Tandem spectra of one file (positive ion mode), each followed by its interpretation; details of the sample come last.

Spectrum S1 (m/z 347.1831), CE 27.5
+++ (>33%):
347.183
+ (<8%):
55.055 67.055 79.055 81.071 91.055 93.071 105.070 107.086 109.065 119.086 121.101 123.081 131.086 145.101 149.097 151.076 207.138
Small ions: 151.076 C9H11O2+, 149.097 C10H13O+, 145.101 C11H13+, 131.086 C10H11+, 123.081 C8H11O+, 121.101 C9H13+, 119.086 C9H11+, 109.065 C7H9O+, 107.086 C8H11+, 105.070 C8H9+, 93.071 C7H9+, 91.055 C7H7+, 81.071 C6H9+.

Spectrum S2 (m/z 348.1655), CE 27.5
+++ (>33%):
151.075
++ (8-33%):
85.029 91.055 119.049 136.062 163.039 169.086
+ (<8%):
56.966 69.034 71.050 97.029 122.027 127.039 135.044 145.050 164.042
[M+NH4]+ of C15H22O8; probably COc1cc(CCO)ccc1OC1OC(CO)C(O)C(O)C1O or a near isomer.
Peak formulas, by exact mass: 69.034 C4H5O+ | 71.050 C4H7O+ | 85.029 C4H5O2+ | 91.055 C7H7+ | 97.029 C5H5O2+ | 119.049 C8H7O+ | 127.039 C6H7O3+ | 135.044 C8H7O2+ | 145.050 C6H9O4+ | 151.075 C9H11O2+ | 163.039 C9H7O3+ | 169.086 C9H13O3+

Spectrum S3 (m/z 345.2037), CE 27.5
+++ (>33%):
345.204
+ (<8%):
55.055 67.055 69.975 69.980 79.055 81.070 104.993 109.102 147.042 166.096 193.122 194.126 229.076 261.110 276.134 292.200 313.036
Tentative composition C19H30NaO4+.
Peak formulas, by exact mass: 55.055 C4H7+ | 67.055 C5H7+ | 79.055 C6H7+ | 81.070 C6H9+ | 109.102 C8H13+ | 147.042 C7H8NaO2+ | 193.122 C12H17O2+ | 261.110 C13H18NaO4+ | 276.134 C14H21NaO4+• | 345.204 precursor
Structure candidates for C19H30O4 [M+Na]+, most likely first: Rapanone, CCCCCCCCCCCCCC1=C(O)C(=O)C=C(O)C1=O (0.26) | CC12CCCC1C1CCC(CC(=O)O)C(C)(CC(=O)O)C1CC2 (0.04) | something else (0.70)

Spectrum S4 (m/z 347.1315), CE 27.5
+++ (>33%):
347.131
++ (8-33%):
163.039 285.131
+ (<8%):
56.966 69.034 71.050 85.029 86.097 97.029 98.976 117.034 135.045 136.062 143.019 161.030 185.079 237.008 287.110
Precursor loses C2H4O2 to 287.110, C6H10O5 to 185.079. Small ions: 136.062 C5H6N5+, 97.029 C5H5O2+.

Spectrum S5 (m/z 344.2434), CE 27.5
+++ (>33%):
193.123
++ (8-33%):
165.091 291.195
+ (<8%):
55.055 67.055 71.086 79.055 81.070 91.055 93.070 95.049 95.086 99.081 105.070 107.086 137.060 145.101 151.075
Tentative composition C18H34NO5+. Some main peaks are unassigned, so the spectrum may be mixed.

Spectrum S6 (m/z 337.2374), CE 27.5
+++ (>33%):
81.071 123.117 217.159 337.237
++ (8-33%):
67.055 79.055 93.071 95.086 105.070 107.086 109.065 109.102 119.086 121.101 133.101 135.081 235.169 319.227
Ion C20H33O4+, likely [M+H]+ of C20H32O4; structure open.
Peak formulas, by exact mass: 67.055 C5H7+ | 79.055 C6H7+ | 81.071 C6H9+ | 93.071 C7H9+ | 95.086 C7H11+ | 105.070 C8H9+ | 107.086 C8H11+ | 109.065 C7H9O+ | 109.102 C8H13+ | 119.086 C9H11+ | 121.101 C9H13+ | 123.117 C9H15+ | 133.101 C10H13+ | 135.081 C9H11O+ | 217.159 C15H21O+ | 235.169 C15H23O2+ | 319.227 C20H31O3+ | 337.237 precursor
Structure candidates for C20H32O4 [M+H]+, most likely first: CC(C)=C1CC2C(C)(CCC(OC(=O)CC(C)C)C2(C)O)CC1=O (0.15) | CC1=CC(=O)C2C(C)(C)CCCC2(C)C12CCC(C)(C(O)CO)O2 (in silico) (0.09) | CC1=CC(=O)C2(C)CCC(O)(C(C)C)C2C(OC(=O)CC(C)C)C1 (0.03) | something else (0.73)

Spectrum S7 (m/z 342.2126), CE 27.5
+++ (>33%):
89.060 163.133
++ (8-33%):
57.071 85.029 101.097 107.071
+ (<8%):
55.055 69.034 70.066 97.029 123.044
[M+NH4]+ of C14H28O8; probably CCCCOCCOCCOC1OC(CO)C(O)C(O)C1O or a near isomer. Class: Organooxygen compounds.
Peak formulas, by exact mass: 55.055 C4H7+ | 57.071 C4H9+ | 69.034 C4H5O+ | 85.029 C4H5O2+ | 89.060 C4H9O2+ | 97.029 C5H5O2+ | 101.097 C6H13O+ | 107.071 C4H11O3+ | 123.044 C7H7O2+ | 163.133 C8H19O3+
Structure candidates for C14H28O8 [M+NH4]+, most likely first: CCCCOCCOCCOC1OC(CO)C(O)C(O)C1O (0.73) | something else (0.27)

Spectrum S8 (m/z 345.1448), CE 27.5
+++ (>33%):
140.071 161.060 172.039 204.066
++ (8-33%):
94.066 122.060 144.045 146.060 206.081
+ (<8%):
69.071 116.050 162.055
Ranked ion formulas (unconfirmed): C18H21N2O5+ 0.73. Top candidate: [M+H]+ of C18H20N2O5. If C18H21N2O5+: assigned ions: 206.081 C11H12NO3+, 204.066 C11H10NO3+, 172.039 C10H6NO2+, 162.055 C9H8NO2+, 161.060 C10H9O2+, 146.060 C9H8NO+, 144.045 C9H6NO+, 140.071 C7H10NO2+, 122.060 C7H8NO+, 116.050 C8H6N+, 94.066 C6H8N+, 69.071 C5H9+.

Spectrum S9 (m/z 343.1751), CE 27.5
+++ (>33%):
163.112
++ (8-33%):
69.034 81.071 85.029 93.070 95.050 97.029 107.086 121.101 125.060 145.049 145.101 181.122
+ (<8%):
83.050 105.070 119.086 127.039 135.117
Ion C17H27O7+, likely [M+H]+ of C17H26O7; structure open.
Peak formulas, by exact mass: 69.034 C4H5O+ | 81.071 C6H9+ | 83.050 C5H7O+ | 85.029 C4H5O2+ | 93.070 C7H9+ | 95.050 C6H7O+ | 97.029 C5H5O2+ | 105.070 C8H9+ | 107.086 C8H11+ | 119.086 C9H11+ | 121.101 C9H13+ | 125.060 C7H9O2+ | 127.039 C6H7O3+ | 135.117 C10H15+ | 145.049 C6H9O4+ | 145.101 C11H13+ | 163.112 C11H15O+ | 181.122 C11H17O2+
Structure candidates for C17H26O7 [M+H]+, most likely first: Jasmolone glucoside, CCC=CCC1=C(C)C(OC2OC(CO)C(O)C(O)C2O)CC1=O (0.13) | something else (0.87)

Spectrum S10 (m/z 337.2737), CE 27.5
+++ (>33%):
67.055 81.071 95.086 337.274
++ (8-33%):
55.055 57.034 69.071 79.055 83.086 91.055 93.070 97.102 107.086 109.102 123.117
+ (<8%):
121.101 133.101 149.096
Probably MG 18:2, C21H38O4, as [M+H-H2O]+.
Peak formulas, by exact mass: 55.055 C4H7+ | 57.034 C3H5O+ | 67.055 C5H7+ | 69.071 C5H9+ | 79.055 C6H7+ | 81.071 C6H9+ | 83.086 C6H11+ | 91.055 C7H7+ | 93.070 C7H9+ | 95.086 C7H11+ | 97.102 C7H13+ | 107.086 C8H11+ | 109.102 C8H13+ | 121.101 C9H13+ | 123.117 C9H15+ | 133.101 C10H13+ | 149.096 C10H13O+ | 337.274 precursor

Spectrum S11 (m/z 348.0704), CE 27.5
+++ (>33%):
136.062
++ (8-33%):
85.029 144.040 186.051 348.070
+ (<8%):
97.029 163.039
Likely adenosine 5'-monophosphate, Nc1ncnc2c1ncn2C1OC(COP(=O)(O)O)C(O)C1O (C10H14N5O7P, [M+H]+).
Peak formulas, by exact mass: 85.029 C4H5O2+ | 97.029 C5H5O2+ | 136.062 C5H6N5+ protonated adenine | 144.040 C4H6N3O3+ | 186.051 C6H8N3O4+ | 348.070 precursor
Structure candidates for C10H14N5O7P [M+H]+, most likely first: adenosine 5'-monophosphate, Nc1ncnc2c1ncn2C1OC(COP(=O)(O)O)C(O)C1O (0.76) | 2'-Adenylic acid, Nc1ncnc2c1ncn2C1OC(CO)C(O)C1OP(=O)(O)O (0.05) | 3'-AMP, Nc1ncnc2c1ncn2C1OC(CO)C(OP(=O)(O)O)C1O (0.04) | 7-(5-O-phosphono-ribofuranosyl)-7H-purin-2-amine, N=c1nc2ncn(C3OC(COP(=O)(O)O)C(O)C3O)c2c[nH]1 (0.03) | something else (0.12)

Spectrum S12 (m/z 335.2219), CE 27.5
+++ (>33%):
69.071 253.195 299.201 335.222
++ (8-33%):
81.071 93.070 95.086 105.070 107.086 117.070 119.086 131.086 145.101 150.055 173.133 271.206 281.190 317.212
Ion C20H31O4+, likely [M+H]+ of C20H30O4; structure open.
Peak formulas, by exact mass: 69.071 C5H9+ | 81.071 C6H9+ | 93.070 C7H9+ | 95.086 C7H11+ | 105.070 C8H9+ | 107.086 C8H11+ | 117.070 C9H9+ | 119.086 C9H11+ | 131.086 C10H11+ | 145.101 C11H13+ | 173.133 C13H17+ | 253.195 C19H25+ | 271.206 C19H27O+ | 281.190 C20H25O+ | 299.201 C20H27O2+ | 317.212 C20H29O3+ | 335.222 precursor

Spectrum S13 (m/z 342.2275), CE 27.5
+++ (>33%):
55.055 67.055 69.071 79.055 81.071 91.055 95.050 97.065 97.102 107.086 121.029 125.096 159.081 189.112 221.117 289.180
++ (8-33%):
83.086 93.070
Ion C18H32NO5+, likely [M+NH4]+ of C18H28O5; structure open.
Peak formulas, by exact mass: 55.055 C4H7+ | 67.055 C5H7+ | 69.071 C5H9+ | 79.055 C6H7+ | 81.071 C6H9+ | 83.086 C6H11+ | 91.055 C7H7+ | 93.070 C7H9+ | 95.050 C6H7O+ | 97.065 C6H9O+ | 97.102 C7H13+ | 107.086 C8H11+ | 121.029 C7H5O2+ | 125.096 C8H13O+ | 159.081 C11H11O+ | 189.112 C9H17O4+ | 289.180 C18H25O3+

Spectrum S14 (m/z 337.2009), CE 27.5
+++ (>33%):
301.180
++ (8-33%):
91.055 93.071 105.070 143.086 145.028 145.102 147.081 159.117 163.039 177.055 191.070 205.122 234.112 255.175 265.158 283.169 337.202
Tentative composition C19H29O5+.
Peak formulas, by exact mass: 91.055 C7H7+ | 93.071 C7H9+ | 105.070 C8H9+ | 143.086 C11H11+ | 145.028 C9H5O2+ | 145.102 C11H13+ | 147.081 C10H11O+ | 159.117 C12H15+ | 163.039 C9H7O3+ | 177.055 C10H9O3+ | 191.070 C11H11O3+ | 205.122 C13H17O2+ | 255.175 C18H23O+ | 265.158 C19H21O+ | 283.169 C19H23O2+ | 301.180 C19H25O3+ | 337.202 precursor

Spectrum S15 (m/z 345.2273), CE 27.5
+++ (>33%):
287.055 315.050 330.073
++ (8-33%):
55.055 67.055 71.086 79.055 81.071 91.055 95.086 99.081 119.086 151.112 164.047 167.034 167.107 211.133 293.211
Tentative composition C18H33O6+.
Peak formulas, by exact mass: 55.055 C4H7+ | 67.055 C5H7+ | 71.086 C5H11+ | 79.055 C6H7+ | 81.071 C6H9+ | 91.055 C7H7+ | 95.086 C7H11+ | 99.081 C6H11O+ | 119.086 C9H11+ | 151.112 C10H15O+ | 164.047 C9H8O3+• | 167.034 C8H7O4+ | 167.107 C10H15O2+ | 211.133 C12H19O3+
Structure candidates for C18H32O6 [M+H]+, most likely first: delta14-9-PhytoF, CCC(O)C=CC(O)C1CC(O)C(CCCCCCCC(=O)O)O1 (0.14) | delta14-10-PhytoF, CCC(O)C=CC1OC(C(O)CCCCCCCC(=O)O)CC1O (0.05) | something else (0.81)

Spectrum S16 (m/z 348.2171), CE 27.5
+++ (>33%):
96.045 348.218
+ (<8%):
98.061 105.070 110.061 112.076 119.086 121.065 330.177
Ion C20H30NO4+, likely [M+H]+ of C20H29NO4; structure open.
Peak formulas, by exact mass: 96.045 C5H6NO+ | 98.061 C5H8NO+ | 105.070 C8H9+ | 110.061 C6H8NO+ | 112.076 C6H10NO+ | 119.086 C9H11+ | 121.065 C8H9O+ | 348.218 precursor

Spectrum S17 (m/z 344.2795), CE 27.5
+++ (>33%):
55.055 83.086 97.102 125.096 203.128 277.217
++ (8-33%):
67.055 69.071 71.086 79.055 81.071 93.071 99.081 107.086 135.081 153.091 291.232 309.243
Ion C19H38NO4+, likely [M+NH4]+ of C19H34O4; structure open. Class: Fatty Acyls.
Peak formulas, by exact mass: 55.055 C4H7+ | 67.055 C5H7+ | 69.071 C5H9+ | 71.086 C5H11+ | 79.055 C6H7+ | 81.071 C6H9+ | 83.086 C6H11+ | 93.071 C7H9+ | 97.102 C7H13+ | 99.081 C6H11O+ | 107.086 C8H11+ | 125.096 C8H13O+ | 135.081 C9H11O+ | 153.091 C9H13O2+ | 203.128 C10H19O4+ | 277.217 C18H29O2+ | 291.232 C19H31O2+ | 309.243 C19H33O3+

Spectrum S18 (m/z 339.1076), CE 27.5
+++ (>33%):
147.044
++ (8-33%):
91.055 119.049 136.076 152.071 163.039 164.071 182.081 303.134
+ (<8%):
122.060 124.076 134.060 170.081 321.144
Tentatively 4-P-Coumaroylquinic acid, O=C(C=Cc1ccc(O)cc1)OC1C(O)CC(O)(C(=O)O)CC1O or a related isomer (C16H18O8, [M+H]+).
Peak formulas, by exact mass: 91.055 C7H7+ | 119.049 C8H7O+ | 147.044 C9H7O2+ | 163.039 C9H7O3+
Structure candidates for C16H18O8 [M+H]+, most likely first: O=C(C=Cc1ccc(O)cc1)OC1CC(O)(C(=O)O)CC(O)C1O (0.17) | 4-P-Coumaroylquinic acid, O=C(C=Cc1ccc(O)cc1)OC1C(O)CC(O)(C(=O)O)CC1O (0.08) | O=C(C=Cc1ccc(O)cc1)OC1(C(=O)O)CC(O)C(O)C(O)C1 (0.04) | O=C(C=Cc1ccc(O)cc1)OC(=O)C1(O)CC(O)C(O)C(O)C1 (0.03) | something else (0.68)

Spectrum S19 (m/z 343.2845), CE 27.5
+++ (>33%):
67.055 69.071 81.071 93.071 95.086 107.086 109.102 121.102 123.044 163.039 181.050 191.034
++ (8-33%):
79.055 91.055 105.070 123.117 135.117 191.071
Ion C20H39O4+, likely [M+H]+ of C20H38O4; structure open.
Peak formulas, by exact mass: 67.055 C5H7+ | 69.071 C5H9+ | 79.055 C6H7+ | 81.071 C6H9+ | 91.055 C7H7+ | 93.071 C7H9+ | 95.086 C7H11+ | 105.070 C8H9+ | 107.086 C8H11+ | 109.102 C8H13+ | 121.102 C9H13+ | 123.044 C7H7O2+ | 123.117 C9H15+ | 135.117 C10H15+

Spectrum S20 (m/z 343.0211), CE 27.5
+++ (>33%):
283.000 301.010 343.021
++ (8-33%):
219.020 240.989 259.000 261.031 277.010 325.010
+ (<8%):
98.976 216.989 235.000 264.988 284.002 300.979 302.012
Likely metal adduct ion.

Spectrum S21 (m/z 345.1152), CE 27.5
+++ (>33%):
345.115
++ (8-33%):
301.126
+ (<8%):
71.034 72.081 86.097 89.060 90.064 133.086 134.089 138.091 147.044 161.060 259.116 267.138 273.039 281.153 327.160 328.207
Precursor loses CO2 to 301.126, C3H2O3 to 259.116. Small ions: 138.091 C8H12NO+, 133.086 C6H13O3+, 86.097 C5H12N+.

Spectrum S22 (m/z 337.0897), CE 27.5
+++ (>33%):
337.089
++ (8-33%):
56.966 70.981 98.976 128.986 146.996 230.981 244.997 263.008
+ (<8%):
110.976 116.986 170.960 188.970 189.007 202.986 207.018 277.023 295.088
Reads as calcium adduct ion (CaC8H22N2O8Na+).

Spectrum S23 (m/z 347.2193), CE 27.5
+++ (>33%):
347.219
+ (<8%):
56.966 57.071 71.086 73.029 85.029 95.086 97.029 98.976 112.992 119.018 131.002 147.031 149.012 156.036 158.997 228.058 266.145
Small ions: 97.029 C5H5O2+, 95.086 C7H11+, 85.029 C4H5O2+.

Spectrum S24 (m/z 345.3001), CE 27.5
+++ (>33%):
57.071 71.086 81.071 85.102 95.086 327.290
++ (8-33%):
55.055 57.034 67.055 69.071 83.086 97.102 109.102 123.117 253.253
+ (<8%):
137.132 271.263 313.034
Probably MG 17:0, C20H40O4, as [M+H]+.
Peak formulas, by exact mass: 55.055 C4H7+ | 57.034 C3H5O+ | 57.071 C4H9+ | 67.055 C5H7+ | 69.071 C5H9+ | 71.086 C5H11+ | 81.071 C6H9+ | 83.086 C6H11+ | 85.102 C6H13+ | 95.086 C7H11+ | 97.102 C7H13+ | 109.102 C8H13+ | 123.117 C9H15+ | 137.132 C10H17+ | 253.253 C17H33O+ | 271.263 C17H35O2+ | 327.290 C20H39O3+

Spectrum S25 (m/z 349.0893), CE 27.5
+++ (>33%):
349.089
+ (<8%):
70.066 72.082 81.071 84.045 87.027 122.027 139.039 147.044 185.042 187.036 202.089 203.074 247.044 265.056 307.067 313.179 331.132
Precursor loses C6H10O5 to 187.036. Small ions: 139.039 C7H7O3+, 84.045 C4H6NO+, 81.071 C6H9+, 70.066 C4H8N+.

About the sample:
Species named by the depositors: Coffea arabica
MS platform: Q Exactive
Dataset: Reference metabolome of Coffea arabica, several tissues, redundant spectra removed
